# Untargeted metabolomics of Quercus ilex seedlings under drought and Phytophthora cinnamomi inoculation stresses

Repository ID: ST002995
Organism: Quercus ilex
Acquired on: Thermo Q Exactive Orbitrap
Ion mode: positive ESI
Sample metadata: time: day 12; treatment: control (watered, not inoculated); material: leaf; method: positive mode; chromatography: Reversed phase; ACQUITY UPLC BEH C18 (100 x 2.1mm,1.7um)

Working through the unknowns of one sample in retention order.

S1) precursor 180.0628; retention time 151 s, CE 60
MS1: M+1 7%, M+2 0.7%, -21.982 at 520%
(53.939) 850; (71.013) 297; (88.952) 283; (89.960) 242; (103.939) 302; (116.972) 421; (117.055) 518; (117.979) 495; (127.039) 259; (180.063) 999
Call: Fragments with one fitting formula: 127.039 C6H7O3+, 117.055 C5H9O3+, 71.013 C3H3O2+.

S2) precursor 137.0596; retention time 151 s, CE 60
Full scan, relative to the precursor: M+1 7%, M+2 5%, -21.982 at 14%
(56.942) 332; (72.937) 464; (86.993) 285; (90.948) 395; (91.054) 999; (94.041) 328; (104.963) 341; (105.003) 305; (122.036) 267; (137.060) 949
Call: Composition C8H9O2+; not identified further.

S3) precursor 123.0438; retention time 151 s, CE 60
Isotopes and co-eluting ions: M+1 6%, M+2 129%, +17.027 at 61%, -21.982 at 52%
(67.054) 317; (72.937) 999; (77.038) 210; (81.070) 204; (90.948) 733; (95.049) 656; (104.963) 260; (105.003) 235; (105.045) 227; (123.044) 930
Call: Likely formula C7H6O2 ([M+H]+, ion C7H7O2+). Some main peaks are unassigned, so the spectrum may be mixed.

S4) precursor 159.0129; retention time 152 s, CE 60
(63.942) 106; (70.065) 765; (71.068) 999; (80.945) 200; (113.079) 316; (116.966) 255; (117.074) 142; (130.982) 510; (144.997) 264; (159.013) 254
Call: Reads as inorganic or metal-containing ion. The spectrum may be mixed.

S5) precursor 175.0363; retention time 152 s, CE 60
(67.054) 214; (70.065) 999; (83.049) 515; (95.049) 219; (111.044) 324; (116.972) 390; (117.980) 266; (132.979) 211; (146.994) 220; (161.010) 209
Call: Fragments with one fitting formula: 111.044 C6H7O2+, 95.049 C6H7O+, 83.049 C5H7O+, 70.065 C4H8N+, 67.054 C5H7+. Possible markers: 70.065 (proline immonium). The spectrum may be mixed.

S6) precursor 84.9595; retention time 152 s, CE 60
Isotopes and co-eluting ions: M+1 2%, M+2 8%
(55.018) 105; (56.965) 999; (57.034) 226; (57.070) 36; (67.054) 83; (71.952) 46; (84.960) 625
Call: Reads as inorganic or metal-containing ion.

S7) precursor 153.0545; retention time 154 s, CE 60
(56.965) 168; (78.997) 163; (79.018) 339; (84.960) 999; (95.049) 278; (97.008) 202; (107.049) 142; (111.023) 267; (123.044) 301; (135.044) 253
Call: Composition C8H9O3+; not identified further. The spectrum may be mixed.

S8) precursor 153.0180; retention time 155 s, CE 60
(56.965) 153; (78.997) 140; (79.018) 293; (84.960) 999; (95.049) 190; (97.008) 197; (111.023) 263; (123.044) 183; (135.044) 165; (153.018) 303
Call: Composition C7H5O4+; not identified further. Some main peaks are unassigned, so the spectrum may be mixed. The spectrum may be mixed.
